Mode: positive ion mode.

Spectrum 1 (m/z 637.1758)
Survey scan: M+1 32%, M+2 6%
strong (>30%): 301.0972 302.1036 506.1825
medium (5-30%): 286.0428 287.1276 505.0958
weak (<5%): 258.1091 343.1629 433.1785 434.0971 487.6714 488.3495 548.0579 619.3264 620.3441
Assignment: Tentative composition C29H33O16+. This scan alone may not settle the call. Some main peaks are unassigned, so the spectrum may be mixed. It comes off at 3184 s. Collision energy 35.

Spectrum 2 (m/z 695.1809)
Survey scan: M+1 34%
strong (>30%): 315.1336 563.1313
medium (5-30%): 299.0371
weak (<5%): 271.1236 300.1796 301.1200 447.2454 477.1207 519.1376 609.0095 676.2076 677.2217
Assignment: Ranked ion formulas (unconfirmed): C25H36N4O17P+, score 0.09. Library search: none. It comes off at 3188 s. Collision energy 35.

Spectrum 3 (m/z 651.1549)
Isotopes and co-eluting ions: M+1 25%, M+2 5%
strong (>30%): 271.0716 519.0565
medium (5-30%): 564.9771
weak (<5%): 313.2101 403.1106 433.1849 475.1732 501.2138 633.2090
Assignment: Composition C29H31O17+; not identified further. This scan alone may not settle the call. Some main peaks are unassigned, so the spectrum may be mixed. It comes off at 3209 s. Collision energy 35.

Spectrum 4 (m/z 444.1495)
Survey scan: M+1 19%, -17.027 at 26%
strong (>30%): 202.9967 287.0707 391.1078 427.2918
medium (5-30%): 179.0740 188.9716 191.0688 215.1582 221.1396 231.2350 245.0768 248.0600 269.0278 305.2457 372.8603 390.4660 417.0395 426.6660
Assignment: Composition C19H26NO11+; not identified further. This scan alone may not settle the call. Some main peaks are unassigned, so the spectrum may be mixed. It comes off at 3195 s. Collision energy 35.

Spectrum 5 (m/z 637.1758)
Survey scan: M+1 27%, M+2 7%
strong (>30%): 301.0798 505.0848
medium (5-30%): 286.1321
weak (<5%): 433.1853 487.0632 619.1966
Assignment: Tentative composition C29H33O16+. This scan alone may not settle the call. Some main peaks are unassigned, so the spectrum may be mixed. It comes off at 3179 s. Collision energy 35.

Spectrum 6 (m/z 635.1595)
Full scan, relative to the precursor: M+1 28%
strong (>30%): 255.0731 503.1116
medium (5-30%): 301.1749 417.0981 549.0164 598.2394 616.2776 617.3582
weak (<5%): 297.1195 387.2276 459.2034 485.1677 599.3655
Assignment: Composition C29H31O16+; not identified further. This scan alone may not settle the call. Some main peaks are unassigned, so the spectrum may be mixed. It comes off at 3207 s. Collision energy 35.

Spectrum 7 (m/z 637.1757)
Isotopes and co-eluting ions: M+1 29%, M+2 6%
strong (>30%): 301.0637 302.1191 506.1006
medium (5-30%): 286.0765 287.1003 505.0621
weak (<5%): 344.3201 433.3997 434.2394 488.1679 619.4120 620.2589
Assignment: Tentative composition C29H33O16+. This scan alone may not settle the call. It comes off at 3186 s. Collision energy 35.

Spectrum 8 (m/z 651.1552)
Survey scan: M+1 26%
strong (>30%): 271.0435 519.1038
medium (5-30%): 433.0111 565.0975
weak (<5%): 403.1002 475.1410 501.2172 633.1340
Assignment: Composition C29H31O17+; not identified further. This scan alone may not settle the call. It comes off at 3183 s. Collision energy 35.

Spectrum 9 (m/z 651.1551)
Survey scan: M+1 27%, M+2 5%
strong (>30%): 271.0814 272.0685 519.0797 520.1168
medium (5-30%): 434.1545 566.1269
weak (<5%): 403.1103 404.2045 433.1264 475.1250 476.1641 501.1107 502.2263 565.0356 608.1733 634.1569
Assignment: Composition C29H31O17+; not identified further. This scan alone may not settle the call. Confidence 0.98. It comes off at 3186 s. Collision energy 35.
Peak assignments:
- m/z 272.0685 C15H12O5+•
- m/z 271.0814 C12H15O7+

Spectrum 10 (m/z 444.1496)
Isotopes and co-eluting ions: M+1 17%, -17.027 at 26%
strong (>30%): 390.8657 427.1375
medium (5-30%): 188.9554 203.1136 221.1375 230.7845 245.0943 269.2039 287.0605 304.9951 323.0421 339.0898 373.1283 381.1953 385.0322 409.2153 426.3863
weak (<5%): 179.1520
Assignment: Composition C19H26NO11+; not identified further. This scan alone may not settle the call. Some main peaks are unassigned, so the spectrum may be mixed. It comes off at 3193 s. Collision energy 35.

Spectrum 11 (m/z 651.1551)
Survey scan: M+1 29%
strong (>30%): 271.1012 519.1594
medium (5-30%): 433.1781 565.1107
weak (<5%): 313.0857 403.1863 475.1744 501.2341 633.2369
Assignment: Composition C29H31O17+; not identified further. This scan alone may not settle the call. Confidence 0.98. It comes off at 3181 s. Collision energy 35.
Peak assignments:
- m/z 271.1012 C9H19O9+

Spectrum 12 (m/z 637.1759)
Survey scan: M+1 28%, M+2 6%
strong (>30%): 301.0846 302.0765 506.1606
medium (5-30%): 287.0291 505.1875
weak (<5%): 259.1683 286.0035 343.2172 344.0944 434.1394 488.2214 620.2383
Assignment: Tentative composition C29H33O16+. This scan alone may not settle the call. It comes off at 3189 s. Collision energy 35.

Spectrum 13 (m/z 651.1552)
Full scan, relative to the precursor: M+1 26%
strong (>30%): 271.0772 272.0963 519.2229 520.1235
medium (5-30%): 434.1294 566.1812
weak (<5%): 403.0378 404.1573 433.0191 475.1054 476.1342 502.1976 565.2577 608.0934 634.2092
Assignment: Composition C29H31O17+; not identified further. This scan alone may not settle the call. It comes off at 3184 s. Collision energy 35.

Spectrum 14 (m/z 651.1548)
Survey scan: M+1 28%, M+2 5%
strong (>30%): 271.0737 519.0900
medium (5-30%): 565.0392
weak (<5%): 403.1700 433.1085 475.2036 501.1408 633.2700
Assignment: Composition C29H31O17+; not identified further. This scan alone may not settle the call. It comes off at 3207 s. Collision energy 35.

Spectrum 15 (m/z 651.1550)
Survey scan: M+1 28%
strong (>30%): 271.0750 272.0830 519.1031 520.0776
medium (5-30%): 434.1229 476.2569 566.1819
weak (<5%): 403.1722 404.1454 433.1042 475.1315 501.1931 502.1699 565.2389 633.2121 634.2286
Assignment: Composition C29H31O17+; not identified further. This scan alone may not settle the call. Confidence 0.98. It comes off at 3187 s. Collision energy 35.
Peak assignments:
- m/z 272.0830 C19H12O2+•
- m/z 271.0750 C19H11O2+

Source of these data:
Listed for the study as a whole: Petroselinum crispum, blank sample
Acquired on: LTQ-FT (Thermo Fisher Scientific)
Run details: tissue: shoot; organism: Petroselinum crispum; treatment: greenhouse grown; cultivar: Paramount
Data set: LC-MS analysis of parsley
